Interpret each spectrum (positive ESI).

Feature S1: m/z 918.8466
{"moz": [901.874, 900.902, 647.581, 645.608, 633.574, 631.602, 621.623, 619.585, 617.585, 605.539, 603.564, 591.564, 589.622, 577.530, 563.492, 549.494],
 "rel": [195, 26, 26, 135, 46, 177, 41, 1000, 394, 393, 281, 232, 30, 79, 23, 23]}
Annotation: Composition C58H112NO6+; not identified further. RT = 1735 s

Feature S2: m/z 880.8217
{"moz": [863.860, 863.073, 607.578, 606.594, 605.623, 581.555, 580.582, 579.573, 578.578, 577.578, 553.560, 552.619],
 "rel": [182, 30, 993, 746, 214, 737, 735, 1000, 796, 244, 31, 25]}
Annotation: Composition C55H108NO6+; not identified further. What was isolated is the M+2 isotope of that ion. RT = 1718 s

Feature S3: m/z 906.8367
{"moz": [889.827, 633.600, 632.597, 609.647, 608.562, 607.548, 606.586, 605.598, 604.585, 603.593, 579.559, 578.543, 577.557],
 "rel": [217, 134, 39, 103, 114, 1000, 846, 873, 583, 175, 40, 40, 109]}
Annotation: Tentative composition C57H110NO6+. What was isolated is the M+2 isotope of that ion. RT = 1724 s

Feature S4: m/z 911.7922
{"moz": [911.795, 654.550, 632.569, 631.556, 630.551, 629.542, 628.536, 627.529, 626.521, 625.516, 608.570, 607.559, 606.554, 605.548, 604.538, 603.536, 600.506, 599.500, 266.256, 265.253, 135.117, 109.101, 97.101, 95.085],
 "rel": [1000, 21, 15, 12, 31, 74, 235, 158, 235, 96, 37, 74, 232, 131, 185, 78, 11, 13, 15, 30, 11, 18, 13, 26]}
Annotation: Composition C57H106NaO6+; not identified further. What was isolated is the M+2 isotope of that ion. RT = 1726 s

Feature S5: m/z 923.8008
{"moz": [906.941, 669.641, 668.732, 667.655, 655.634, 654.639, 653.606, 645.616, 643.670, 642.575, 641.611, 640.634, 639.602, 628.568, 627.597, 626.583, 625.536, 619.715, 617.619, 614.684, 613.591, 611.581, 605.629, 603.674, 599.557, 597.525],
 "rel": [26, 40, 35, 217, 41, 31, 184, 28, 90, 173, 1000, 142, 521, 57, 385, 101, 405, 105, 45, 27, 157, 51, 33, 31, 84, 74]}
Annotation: Composition C58H108NaO6+; not identified further. Another ion of the same compound would help confirm this. RT = 1739 s

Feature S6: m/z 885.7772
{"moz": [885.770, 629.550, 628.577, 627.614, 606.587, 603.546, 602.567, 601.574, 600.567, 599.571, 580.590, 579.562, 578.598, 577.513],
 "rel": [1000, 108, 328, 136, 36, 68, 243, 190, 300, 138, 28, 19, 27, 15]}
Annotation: Tentative composition C55H104NaO6+. RT = 1726 s

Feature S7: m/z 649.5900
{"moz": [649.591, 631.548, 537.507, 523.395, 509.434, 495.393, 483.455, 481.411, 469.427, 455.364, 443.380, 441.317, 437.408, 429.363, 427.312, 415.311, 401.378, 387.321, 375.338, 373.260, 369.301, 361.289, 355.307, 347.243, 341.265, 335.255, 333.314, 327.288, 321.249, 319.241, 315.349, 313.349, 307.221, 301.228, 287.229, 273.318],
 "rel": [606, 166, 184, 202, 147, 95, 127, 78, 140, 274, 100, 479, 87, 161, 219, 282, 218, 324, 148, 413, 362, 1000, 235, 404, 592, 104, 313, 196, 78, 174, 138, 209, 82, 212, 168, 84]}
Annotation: Tentative composition C45H77O2+. A better scan would help confirm this. Much of the strong signal is not assigned to this ion. RT = 1708 s

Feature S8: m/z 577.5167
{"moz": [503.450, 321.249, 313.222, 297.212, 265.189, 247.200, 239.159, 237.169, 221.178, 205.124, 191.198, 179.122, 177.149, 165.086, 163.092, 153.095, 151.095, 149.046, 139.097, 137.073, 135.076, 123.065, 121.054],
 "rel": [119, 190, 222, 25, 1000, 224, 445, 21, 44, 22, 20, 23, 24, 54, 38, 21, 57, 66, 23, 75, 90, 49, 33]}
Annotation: Composition C37H69O4+; not identified further. A better scan would help confirm this. RT = 1722 s

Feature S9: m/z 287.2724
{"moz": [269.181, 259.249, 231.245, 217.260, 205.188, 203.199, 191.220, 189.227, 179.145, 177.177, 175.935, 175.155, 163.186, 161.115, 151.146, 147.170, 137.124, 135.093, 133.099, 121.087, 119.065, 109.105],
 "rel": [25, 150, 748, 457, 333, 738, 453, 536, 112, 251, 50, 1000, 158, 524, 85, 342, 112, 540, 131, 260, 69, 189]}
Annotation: Composition C21H35+; not identified further. A better scan would help confirm this. Much of the strong signal is not assigned to this ion. RT = 1710 s

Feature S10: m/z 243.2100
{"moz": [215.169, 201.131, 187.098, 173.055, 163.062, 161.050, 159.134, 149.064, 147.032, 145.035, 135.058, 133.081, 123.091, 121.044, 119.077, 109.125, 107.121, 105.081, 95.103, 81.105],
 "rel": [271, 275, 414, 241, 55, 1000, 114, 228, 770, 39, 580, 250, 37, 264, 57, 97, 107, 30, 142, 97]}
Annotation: Composition C18H27+; not identified further. A better scan would help confirm this. Much of the strong signal is not assigned to this ion. RT = 1707 s

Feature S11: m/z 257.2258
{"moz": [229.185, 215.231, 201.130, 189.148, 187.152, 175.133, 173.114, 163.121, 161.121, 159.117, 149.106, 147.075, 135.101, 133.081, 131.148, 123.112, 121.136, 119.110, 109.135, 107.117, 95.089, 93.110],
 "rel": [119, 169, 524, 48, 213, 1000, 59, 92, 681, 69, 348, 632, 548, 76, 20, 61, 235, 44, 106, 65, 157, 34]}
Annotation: Composition C19H29+; not identified further. A better scan would help confirm this. Much of the strong signal is not assigned to this ion. RT = 1710 s

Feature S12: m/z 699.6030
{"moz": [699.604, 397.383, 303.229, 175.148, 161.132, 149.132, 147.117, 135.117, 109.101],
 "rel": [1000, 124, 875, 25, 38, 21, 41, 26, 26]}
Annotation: Likely SE 29:1/18:2, CCCCCC=CCC=CCCCCCCCC(=O)OC1CCC2(C)C(=CCC3C2CCC2(C)C(C(C)CCC(CC)C(C)C)CCC32)C1 or a close isomer (C47H80O2, [M+Na]+). Class: Steroids and steroid derivatives. RT = 1737 s.
Structure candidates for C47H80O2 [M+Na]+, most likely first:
SE 29:1/18:2, CCCCCC=CCC=CCCCCCCCC(=O)OC1CCC2(C)C(=CCC3C2CCC2(C)C(C(C)CCC(CC)C(C)C)CCC32)C1, p=0.80
something else, p=0.20
Assigned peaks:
699.604 = C47H80NaO2+ precursor
397.383 = C29H49+
303.229 = C18H32NaO2+
161.132 = C12H17+
147.117 = C11H15+

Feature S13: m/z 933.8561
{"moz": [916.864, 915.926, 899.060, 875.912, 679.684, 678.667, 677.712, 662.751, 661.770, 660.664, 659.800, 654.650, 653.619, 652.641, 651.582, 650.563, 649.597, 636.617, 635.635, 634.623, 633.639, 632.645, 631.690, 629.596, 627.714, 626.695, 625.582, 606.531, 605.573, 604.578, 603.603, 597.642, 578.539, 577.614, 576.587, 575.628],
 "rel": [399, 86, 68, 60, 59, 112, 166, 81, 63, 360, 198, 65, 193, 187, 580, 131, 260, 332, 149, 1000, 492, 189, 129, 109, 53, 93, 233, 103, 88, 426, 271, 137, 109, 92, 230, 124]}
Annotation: Tentative composition C58H113N2O6+. A better scan would help confirm this. RT = 1738 s

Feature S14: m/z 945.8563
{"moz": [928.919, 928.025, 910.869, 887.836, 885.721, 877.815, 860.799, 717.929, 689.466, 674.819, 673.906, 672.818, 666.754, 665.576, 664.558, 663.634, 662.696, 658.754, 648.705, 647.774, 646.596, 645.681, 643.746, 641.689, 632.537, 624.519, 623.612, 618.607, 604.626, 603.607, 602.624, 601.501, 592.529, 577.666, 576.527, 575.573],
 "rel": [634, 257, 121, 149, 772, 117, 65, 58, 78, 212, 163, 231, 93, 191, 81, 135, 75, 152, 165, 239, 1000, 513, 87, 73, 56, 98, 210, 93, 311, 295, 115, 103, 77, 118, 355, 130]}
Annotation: Tentative composition C59H113N2O6+. Another ion of the same compound would help confirm this. RT = 1728 s

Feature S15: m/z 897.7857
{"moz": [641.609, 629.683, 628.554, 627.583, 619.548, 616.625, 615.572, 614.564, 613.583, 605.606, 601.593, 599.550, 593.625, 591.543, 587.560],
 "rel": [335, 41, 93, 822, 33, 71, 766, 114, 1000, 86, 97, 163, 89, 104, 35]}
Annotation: Tentative composition C56H106NaO6+. A better scan would help confirm this. RT = 1736 s

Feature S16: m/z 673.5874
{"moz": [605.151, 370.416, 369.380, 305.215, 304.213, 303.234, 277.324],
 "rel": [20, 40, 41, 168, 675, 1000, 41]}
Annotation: Tentative composition C47H77O2+. A better scan would help confirm this. RT = 1731 s

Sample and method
Mass spectrometer: LTQ Velos ETD
Method: LC-MS/MS lipidomics positive mode
Run type: pooled QC
Study: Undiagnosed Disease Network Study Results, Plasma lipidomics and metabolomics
